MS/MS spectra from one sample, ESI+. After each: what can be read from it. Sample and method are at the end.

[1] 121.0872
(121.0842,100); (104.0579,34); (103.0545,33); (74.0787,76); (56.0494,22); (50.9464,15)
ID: Fragments with one fitting formula: 56.0494 C3H6N+. The spectrum may be mixed. It comes off at 1181 s. Energy setting: 50.

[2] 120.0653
(105.0445,5); (103.0541,100); (102.0550,14) [C4H8NO2+ (loss of H2O)]; (93.0696,18); (91.0542,8); (77.0386,3); (74.0599,63) [C3H8NO+ (loss of CH2O2)]; (57.0335,4); (56.0494,56) [C3H6N+ (loss of CH2O2 + H2O)]
ID: Ion formula C4H10NO3+; adduct and structure open. It comes off at 1182 s. Energy setting: 50.

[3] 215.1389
(70.0650,100) [C4H8N+]
ID: Likely H-Pro-Val-OH, CC(C)C(NC(=O)C1CCCN1)C(=O)O or a close isomer (C10H18N2O3, [M+H]+). It comes off at 1182 s. Energy setting: 50.
Structure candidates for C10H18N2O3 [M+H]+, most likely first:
- H-Pro-Val-OH, CC(C)C(NC(=O)C1CCCN1)C(=O)O, p=0.78
- something else, p=0.22

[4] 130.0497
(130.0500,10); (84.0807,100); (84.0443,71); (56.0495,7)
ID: Ion formula C5H8NO3+; adduct and structure open. Much of the strong signal is not assigned to this ion. The spectrum may be mixed. It comes off at 1182 s. Energy setting: 50.

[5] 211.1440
(211.1443,21) [precursor]; (105.1423,13); (98.0598,79) [C5H8NO+]; (86.0964,25) [C5H12N+]; (70.0651,100) [C4H8N+]
ID: Ion C11H19N2O2+, likely [M+H]+ of C11H18N2O2; structure open. It comes off at 1182 s. Energy setting: 50.
Structure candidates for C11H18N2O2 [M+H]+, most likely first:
- Cyclo(proline-leucine), CC(C)CC1NC(=O)C2CCCN2C1=O, p=0.30
- something else, p=0.70

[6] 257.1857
(122.1402,9); (98.0965,100) [C6H12N+]; (98.0600,37) [C5H8NO+]; (79.9591,9); (79.9529,10); (78.0355,10); (70.0652,24) [C4H8N+]; (53.9865,11)
ID: Tentative composition C13H25N2O3+. The spectrum may be mixed. It comes off at 1182 s. Energy setting: 50.

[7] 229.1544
(229.1553,3) [precursor]; (70.0650,100) [C4H8N+]
ID: Ion C11H21N2O3+, likely [M+H]+ of C11H20N2O3; structure open. It comes off at 1183 s. Energy setting: 50.
Structure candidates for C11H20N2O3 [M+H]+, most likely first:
- Pro-ile, CCC(C)C(NC(=O)C1CCCN1)C(=O)O, p=0.15
- something else, p=0.85

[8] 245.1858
(203.8971,5); (181.0959,7); (120.0807,11) [C8H10N+]; (100.1128,4) [C6H14N+]; (86.0963,100) [C5H12N+]; (70.0649,21) [C4H8N+]; (69.0698,10) [C5H9+]
ID: Tentatively H-Leu-Ile-OH, CCC(C)C(NC(=O)C(N)CC(C)C)C(=O)O or a related isomer (C12H24N2O3, [M+H]+). It comes off at 1183 s. Energy setting: 50.

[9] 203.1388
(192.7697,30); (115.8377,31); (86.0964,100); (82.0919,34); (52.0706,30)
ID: Tentative composition C9H19N2O3+. Much of the strong signal is not assigned to this ion. It comes off at 1183 s. Energy setting: 50.

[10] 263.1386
(201.9181,6); (164.9526,5); (86.0966,9) [C5H12N+]; (70.0650,100) [C4H8N+]
ID: Ion C14H19N2O3+, likely [M+H]+ of C14H18N2O3; structure open. It comes off at 1183 s. Energy setting: 50.
Structure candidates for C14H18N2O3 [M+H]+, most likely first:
- Prolylyphenylalanine, O=C(O)C(Cc1ccccc1)NC(=O)C1CCCN1, p=0.29
- something else, p=0.71

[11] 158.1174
(112.1119,100) [C7H14N+ (loss of CH2O2)]; (112.0887,18); (112.0758,23) [C6H10NO+ (loss of C2H6O)]; (86.0959,18) [C5H12N+ (loss of C3H4O2)]; (76.9620,18); (70.0652,31) [C4H8N+ (loss of C4H8O2)]; (69.0697,36) [C5H9+ (loss of C3H7NO2)]; (56.0494,54) [C3H6N+]; (49.9102,18); (47.9191,18); (44.0495,19) [C2H6N+]
ID: Ion C8H16NO2+, likely [M+H]+ of C8H15NO2; structure open. Class: Carboxylic acids and derivatives. It comes off at 1183 s. Energy setting: 50.
Structure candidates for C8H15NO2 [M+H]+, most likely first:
- 2-(ethenylamino)-4-methylpentanoic acid, C=CNC(CC(C)C)C(=O)O, p=0.18
- 2-methyl-4-(2-methylpropyl)-1,3-oxazolidin-5-one, CC(C)CC1NC(C)OC1=O, p=0.09
- 2-(pentylideneamino)propanoic acid, CCCCC=NC(C)C(=O)O, p=0.06
- C=CNC(C(=O)O)C(C)CC (in silico), p=0.05
- something else, p=0.62

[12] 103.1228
(86.0964,100) [C5H12N+ (loss of NH3)]; (69.9172,21); (41.0251,19)
ID: Ion C5H15N2+, likely [M+H]+ of C5H14N2; structure open. Class: Organonitrogen compounds. It comes off at 1183 s. Energy setting: 50.
Structure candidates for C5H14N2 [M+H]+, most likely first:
- Cadaverine, NCCCCCN, p=0.30
- Dimethylaminopropylamine, CN(C)CCCN, p=0.07
- N-Isopropylethylenediamine, CC(C)NCCN, p=0.05
- something else, p=0.58

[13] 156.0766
(110.0712,100) [C5H8N3+ (loss of CH2O2)]; (86.1085,15); (71.0589,14)
ID: Ion C6H10N3O2+, likely [M+H]+ of C6H9N3O2; structure open. It comes off at 1183 s. Energy setting: 50.
Structure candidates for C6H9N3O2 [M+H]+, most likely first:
- histidine, NC(Cc1c[nH]cn1)C(=O)O, p=0.37
- Cc1ncc(N)n1CC(=O)O (in silico), p=0.03
- something else, p=0.60

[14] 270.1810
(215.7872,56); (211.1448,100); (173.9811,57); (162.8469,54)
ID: Ion formula C13H24N3O3+; adduct and structure open. A better scan would help confirm this. Much of the strong signal is not assigned to this ion. It comes off at 1183 s. Energy setting: 50.

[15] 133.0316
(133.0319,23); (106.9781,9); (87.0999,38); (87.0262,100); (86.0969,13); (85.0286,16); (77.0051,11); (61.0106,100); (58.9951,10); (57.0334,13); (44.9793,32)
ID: Losses from the precursor: CH2O2 to 87.0262. Fragments with one fitting formula: 85.0286 C4H5O2+, 57.0334 C3H5O+. The spectrum may be mixed. It comes off at 1184 s. Energy setting: 50.

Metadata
Mass spectrometer: Thermo Orbitrap Exploris 240
Run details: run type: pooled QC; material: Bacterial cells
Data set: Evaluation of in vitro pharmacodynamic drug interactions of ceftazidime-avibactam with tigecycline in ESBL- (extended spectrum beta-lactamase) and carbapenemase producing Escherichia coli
